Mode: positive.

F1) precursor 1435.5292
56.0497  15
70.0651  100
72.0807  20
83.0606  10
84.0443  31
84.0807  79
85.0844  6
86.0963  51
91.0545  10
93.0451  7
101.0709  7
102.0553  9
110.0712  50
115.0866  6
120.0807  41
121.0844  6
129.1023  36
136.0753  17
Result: Small ions: 136.0753 C8H10NO+, 129.1023 C6H13N2O+, 120.0807 C8H10N+, 115.0866 C5H11N2O+, 110.0712 C5H8N3+, 102.0553 C4H8NO2+, 101.0709 C4H9N2O+, 93.0451 C5H5N2+, 91.0545 C7H7+, 86.0963 C5H12N+, 84.0807 C5H10N+, 84.0443 C4H6NO+, 83.0606 C4H7N2+, 72.0807 C4H10N+, 70.0651 C4H8N+, 56.0497 C3H6N+. Possible markers: 136.0753 (tyrosine immonium), 120.0807 (phenylalanine immonium), 110.0712 (histidine immonium). Elutes at 350 s.

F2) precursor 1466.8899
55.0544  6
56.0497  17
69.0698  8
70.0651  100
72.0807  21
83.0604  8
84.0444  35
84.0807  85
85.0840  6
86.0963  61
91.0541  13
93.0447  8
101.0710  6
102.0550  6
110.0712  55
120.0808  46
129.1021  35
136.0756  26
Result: Small ions: 136.0756 C8H10NO+, 129.1021 C6H13N2O+, 120.0808 C8H10N+, 110.0712 C5H8N3+, 102.0550 C4H8NO2+, 101.0710 C4H9N2O+, 93.0447 C5H5N2+, 91.0541 C7H7+, 86.0963 C5H12N+, 84.0807 C5H10N+, 84.0444 C4H6NO+, 83.0604 C4H7N2+, 72.0807 C4H10N+, 70.0651 C4H8N+, 69.0698 C5H9+, 56.0497 C3H6N+, 55.0544 C4H7+. Possible markers: 136.0756 (tyrosine immonium), 120.0808 (phenylalanine immonium), 110.0712 (histidine immonium). Elutes at 351 s.

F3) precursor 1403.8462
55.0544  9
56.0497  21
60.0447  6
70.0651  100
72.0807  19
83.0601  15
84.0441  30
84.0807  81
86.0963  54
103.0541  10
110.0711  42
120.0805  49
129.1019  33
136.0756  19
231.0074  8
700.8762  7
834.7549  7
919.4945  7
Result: Small ions: 136.0756 C8H10NO+, 129.1019 C6H13N2O+, 120.0805 C8H10N+, 110.0711 C5H8N3+, 103.0541 C8H7+, 86.0963 C5H12N+, 84.0807 C5H10N+, 84.0441 C4H6NO+, 83.0601 C4H7N2+, 72.0807 C4H10N+, 70.0651 C4H8N+, 60.0447 C2H6NO+, 56.0497 C3H6N+, 55.0544 C4H7+. Possible markers: 136.0756 (tyrosine immonium), 120.0805 (phenylalanine immonium), 110.0711 (histidine immonium). Elutes at 347 s.

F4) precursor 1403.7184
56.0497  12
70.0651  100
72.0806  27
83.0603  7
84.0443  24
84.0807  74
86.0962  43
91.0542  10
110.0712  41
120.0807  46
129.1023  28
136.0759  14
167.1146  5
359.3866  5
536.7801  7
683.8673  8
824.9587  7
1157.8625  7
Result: Small ions: 136.0759 C8H10NO+, 129.1023 C6H13N2O+, 120.0807 C8H10N+, 110.0712 C5H8N3+, 91.0542 C7H7+, 86.0962 C5H12N+, 84.0807 C5H10N+, 84.0443 C4H6NO+, 83.0603 C4H7N2+, 72.0806 C4H10N+, 70.0651 C4H8N+, 56.0497 C3H6N+. Possible markers: 120.0807 (phenylalanine immonium), 110.0712 (histidine immonium), 86.0962 (leucine or isoleucine immonium). Elutes at 348 s.

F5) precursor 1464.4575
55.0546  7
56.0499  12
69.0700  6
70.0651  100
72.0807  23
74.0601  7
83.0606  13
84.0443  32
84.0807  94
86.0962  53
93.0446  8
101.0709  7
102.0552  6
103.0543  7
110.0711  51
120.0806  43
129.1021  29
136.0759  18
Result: Small ions: 136.0759 C8H10NO+, 129.1021 C6H13N2O+, 120.0806 C8H10N+, 110.0711 C5H8N3+, 103.0543 C8H7+, 102.0552 C4H8NO2+, 101.0709 C4H9N2O+, 93.0446 C5H5N2+, 86.0962 C5H12N+, 84.0807 C5H10N+, 84.0443 C4H6NO+, 83.0606 C4H7N2+, 74.0601 C3H8NO+, 72.0807 C4H10N+, 70.0651 C4H8N+, 69.0700 C5H9+, 56.0499 C3H6N+, 55.0546 C4H7+. Possible markers: 136.0759 (tyrosine immonium), 120.0806 (phenylalanine immonium), 110.0711 (histidine immonium). Elutes at 347 s.

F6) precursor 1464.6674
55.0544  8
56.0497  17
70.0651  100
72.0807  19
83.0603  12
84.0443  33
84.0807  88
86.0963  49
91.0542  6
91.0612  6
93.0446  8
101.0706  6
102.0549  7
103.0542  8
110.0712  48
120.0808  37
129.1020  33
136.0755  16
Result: Small ions: 136.0755 C8H10NO+, 129.1020 C6H13N2O+, 120.0808 C8H10N+, 110.0712 C5H8N3+, 103.0542 C8H7+, 102.0549 C4H8NO2+, 101.0706 C4H9N2O+, 93.0446 C5H5N2+, 91.0542 C7H7+, 86.0963 C5H12N+, 84.0807 C5H10N+, 84.0443 C4H6NO+, 83.0603 C4H7N2+, 72.0807 C4H10N+, 70.0651 C4H8N+, 56.0497 C3H6N+, 55.0544 C4H7+. Possible markers: 136.0755 (tyrosine immonium), 120.0808 (phenylalanine immonium), 110.0712 (histidine immonium). Elutes at 351 s.

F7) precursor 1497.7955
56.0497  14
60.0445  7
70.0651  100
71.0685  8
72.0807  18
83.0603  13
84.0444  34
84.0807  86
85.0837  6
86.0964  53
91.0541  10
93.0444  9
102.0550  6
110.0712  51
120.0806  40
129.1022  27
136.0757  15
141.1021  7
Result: Small ions: 141.1021 C7H13N2O+, 136.0757 C8H10NO+, 129.1022 C6H13N2O+, 120.0806 C8H10N+, 110.0712 C5H8N3+, 102.0550 C4H8NO2+, 93.0444 C5H5N2+, 91.0541 C7H7+, 86.0964 C5H12N+, 84.0807 C5H10N+, 84.0444 C4H6NO+, 83.0603 C4H7N2+, 72.0807 C4H10N+, 70.0651 C4H8N+, 60.0445 C2H6NO+, 56.0497 C3H6N+. Possible markers: 136.0757 (tyrosine immonium), 120.0806 (phenylalanine immonium), 110.0712 (histidine immonium). Elutes at 349 s.

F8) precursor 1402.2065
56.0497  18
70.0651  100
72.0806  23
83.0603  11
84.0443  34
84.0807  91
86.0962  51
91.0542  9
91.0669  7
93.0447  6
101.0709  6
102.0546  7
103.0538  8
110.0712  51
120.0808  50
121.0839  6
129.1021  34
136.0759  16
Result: Small ions: 136.0759 C8H10NO+, 129.1021 C6H13N2O+, 120.0808 C8H10N+, 110.0712 C5H8N3+, 103.0538 C8H7+, 102.0546 C4H8NO2+, 101.0709 C4H9N2O+, 93.0447 C5H5N2+, 91.0542 C7H7+, 86.0962 C5H12N+, 84.0807 C5H10N+, 84.0443 C4H6NO+, 83.0603 C4H7N2+, 72.0806 C4H10N+, 70.0651 C4H8N+, 56.0497 C3H6N+. Possible markers: 136.0759 (tyrosine immonium), 120.0808 (phenylalanine immonium), 110.0712 (histidine immonium). Elutes at 351 s.

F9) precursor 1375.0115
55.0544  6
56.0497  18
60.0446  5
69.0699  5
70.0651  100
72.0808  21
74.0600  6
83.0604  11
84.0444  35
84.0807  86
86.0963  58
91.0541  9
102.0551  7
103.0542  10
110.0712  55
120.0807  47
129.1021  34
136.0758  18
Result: Small ions: 136.0758 C8H10NO+, 129.1021 C6H13N2O+, 120.0807 C8H10N+, 110.0712 C5H8N3+, 103.0542 C8H7+, 102.0551 C4H8NO2+, 91.0541 C7H7+, 86.0963 C5H12N+, 84.0807 C5H10N+, 84.0444 C4H6NO+, 83.0604 C4H7N2+, 74.0600 C3H8NO+, 72.0808 C4H10N+, 70.0651 C4H8N+, 56.0497 C3H6N+, 55.0544 C4H7+. Possible markers: 136.0758 (tyrosine immonium), 120.0807 (phenylalanine immonium), 110.0712 (histidine immonium). Elutes at 350 s.

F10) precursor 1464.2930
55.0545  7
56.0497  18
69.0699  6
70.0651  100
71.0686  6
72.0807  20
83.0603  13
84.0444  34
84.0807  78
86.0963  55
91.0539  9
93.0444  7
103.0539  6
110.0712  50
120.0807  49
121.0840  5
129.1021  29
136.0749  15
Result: Small ions: 129.1021 C6H13N2O+, 120.0807 C8H10N+, 110.0712 C5H8N3+, 103.0539 C8H7+, 93.0444 C5H5N2+, 91.0539 C7H7+, 86.0963 C5H12N+, 84.0807 C5H10N+, 84.0444 C4H6NO+, 83.0603 C4H7N2+, 72.0807 C4H10N+, 70.0651 C4H8N+, 69.0699 C5H9+, 56.0497 C3H6N+, 55.0545 C4H7+. Possible markers: 120.0807 (phenylalanine immonium), 110.0712 (histidine immonium), 86.0963 (leucine or isoleucine immonium). Elutes at 351 s.

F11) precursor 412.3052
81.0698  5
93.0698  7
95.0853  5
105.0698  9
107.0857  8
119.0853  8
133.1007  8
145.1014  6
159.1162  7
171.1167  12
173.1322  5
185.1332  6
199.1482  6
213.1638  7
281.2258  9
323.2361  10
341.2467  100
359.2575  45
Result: [M+NH4]+ of C23H38O5; best candidate, uncertain: Norcholic acid, CC(CC(=O)O)C1CCC2C3C(O)CC4CC(O)CCC4(C)C3CC(O)C12C. Likely class: Steroids and steroid derivatives. Confidence 0.52. Elutes at 346 s.
Ranked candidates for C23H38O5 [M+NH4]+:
  52% Norcholic acid, CC(CC(=O)O)C1CCC2C3C(O)CC4CC(O)CCC4(C)C3CC(O)C12C
  8% CC(CCC(=O)O)C1CCC2C1C(O)CC1C2C(O)CC2CC(O)CCC21C
  5% CC(CCC(=O)O)C1CCC2C3C(O)CC4CC(O)CCC4C3CC(O)C12C
  4% Noravicholic acid, CC(CC(=O)O)C1C(O)CC2C3C(O)CC4CC(O)CCC4(C)C3CCC21C
  4% CC(CCC(=O)O)C1C(O)CC2C1CCC1C2C(O)CC2CC(O)CCC21C
  27% none of these
Fragment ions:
  81.0698 C6H9+
  93.0698 C7H9+
  95.0853 C7H11+
  105.0698 C8H9+
  107.0857 C8H11+
  119.0853 C9H11+
  133.1007 C10H13+
  145.1014 C11H13+
  159.1162 C12H15+
  171.1167 C13H15+
  173.1322 C13H17+
  185.1332 C14H17+
  199.1482 C15H19+
  213.1638 C16H21+ (C7H21NO5 lost)
  281.2258 C21H29+ (C2H13NO5 lost)
  323.2361 C23H31O+ (H11NO4 lost)
  341.2467 C23H33O2+ (H9NO3 lost)
  359.2575 C23H35O3+ (2 H2O + NH3 lost)

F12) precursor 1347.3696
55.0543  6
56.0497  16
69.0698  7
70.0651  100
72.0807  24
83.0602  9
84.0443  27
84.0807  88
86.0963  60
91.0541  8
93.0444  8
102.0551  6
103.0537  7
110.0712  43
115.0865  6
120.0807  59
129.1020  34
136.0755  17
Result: Small ions: 136.0755 C8H10NO+, 129.1020 C6H13N2O+, 120.0807 C8H10N+, 115.0865 C5H11N2O+, 110.0712 C5H8N3+, 103.0537 C8H7+, 102.0551 C4H8NO2+, 93.0444 C5H5N2+, 91.0541 C7H7+, 86.0963 C5H12N+, 84.0807 C5H10N+, 84.0443 C4H6NO+, 83.0602 C4H7N2+, 72.0807 C4H10N+, 70.0651 C4H8N+, 69.0698 C5H9+, 56.0497 C3H6N+, 55.0543 C4H7+. Possible markers: 136.0755 (tyrosine immonium), 120.0807 (phenylalanine immonium), 110.0712 (histidine immonium). Elutes at 348 s.

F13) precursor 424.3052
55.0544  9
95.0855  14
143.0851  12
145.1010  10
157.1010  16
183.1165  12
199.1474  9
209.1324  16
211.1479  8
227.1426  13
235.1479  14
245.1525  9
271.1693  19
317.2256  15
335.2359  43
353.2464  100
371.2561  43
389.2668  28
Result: [M+NH4]+ of C24H38O5; best candidate, uncertain: 7-Ketodeoxycholic acid, CC(CCC(=O)O)C1CCC2C3C(=O)CC4CC(O)CCC4(C)C3CC(O)C12C. Confidence 0.64. Elutes at 347 s.
Ranked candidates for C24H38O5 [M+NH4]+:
  64% 7-Ketodeoxycholic acid, CC(CCC(=O)O)C1CCC2C3C(=O)CC4CC(O)CCC4(C)C3CC(O)C12C
  36% none of these
Fragment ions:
  55.0544 C4H7+
  95.0855 C7H11+
  143.0851 C11H11+
  145.1010 C11H13+
  157.1010 C12H13+
  183.1165 C14H15+
  199.1474 C15H19+
  209.1324 C16H17+
  211.1479 C16H19+
  227.1426 C16H19O+ (C8H23NO4 lost)
  335.2359 C24H31O+ (H11NO4 lost)
  353.2464 C24H33O2+ (H9NO3 lost)

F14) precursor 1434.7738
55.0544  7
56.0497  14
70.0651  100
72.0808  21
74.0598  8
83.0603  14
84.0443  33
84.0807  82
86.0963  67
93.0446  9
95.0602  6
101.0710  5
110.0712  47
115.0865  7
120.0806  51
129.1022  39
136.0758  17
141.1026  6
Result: Small ions: 141.1026 C7H13N2O+, 136.0758 C8H10NO+, 129.1022 C6H13N2O+, 120.0806 C8H10N+, 115.0865 C5H11N2O+, 110.0712 C5H8N3+, 101.0710 C4H9N2O+, 95.0602 C5H7N2+, 93.0446 C5H5N2+, 86.0963 C5H12N+, 84.0807 C5H10N+, 84.0443 C4H6NO+, 83.0603 C4H7N2+, 74.0598 C3H8NO+, 72.0808 C4H10N+, 70.0651 C4H8N+, 56.0497 C3H6N+, 55.0544 C4H7+. Possible markers: 136.0758 (tyrosine immonium), 120.0806 (phenylalanine immonium), 110.0712 (histidine immonium). Elutes at 352 s.

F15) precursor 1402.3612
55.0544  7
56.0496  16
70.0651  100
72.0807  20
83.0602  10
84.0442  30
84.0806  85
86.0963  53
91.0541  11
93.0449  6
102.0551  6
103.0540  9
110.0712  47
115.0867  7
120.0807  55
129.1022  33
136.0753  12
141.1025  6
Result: Small ions: 141.1025 C7H13N2O+, 136.0753 C8H10NO+, 129.1022 C6H13N2O+, 120.0807 C8H10N+, 115.0867 C5H11N2O+, 110.0712 C5H8N3+, 103.0540 C8H7+, 102.0551 C4H8NO2+, 93.0449 C5H5N2+, 91.0541 C7H7+, 86.0963 C5H12N+, 84.0806 C5H10N+, 84.0442 C4H6NO+, 83.0602 C4H7N2+, 72.0807 C4H10N+, 70.0651 C4H8N+, 56.0496 C3H6N+, 55.0544 C4H7+. Possible markers: 120.0807 (phenylalanine immonium), 110.0712 (histidine immonium), 86.0963 (leucine or isoleucine immonium). Elutes at 349 s.

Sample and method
Sample origin: Mus musculus
Acquired on: Q Exactive
Sample metadata: genotype: Baat knockout; material: blood serum; extract: 70% methanol
Project: BAAT knockout mouse metabolome
